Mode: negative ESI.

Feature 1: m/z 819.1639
strong (>30%): 316.0225 [C15H8O8-•] 479.0834 [C21H19O13-]
medium (5-30%): 133.0143 [C4H5O5-] 193.0508 [C10H9O4-] 317.0306 [C15H9O8-] 163.0398 [C9H7O3-] 223.0612 [C11H11O5-]
weak (<5%): 119.0501 [C8H7O-] 115.0035 [C4H3O4-] 134.0373 271.0243 194.0539 279.0511 71.0137 164.0481 178.9984 270.0172 309.0620 149.0607 287.0186
-> Ion formula probably C36H35O22-. (p = 0.71). Collision energy 27.5.

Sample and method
Study organism: Taxus wallichiana var. chinensis
Instrument: Q Exactive
Project: Reference metabolome of Taxus wallichiana var. chinensis, several tissues, redundant spectra removed
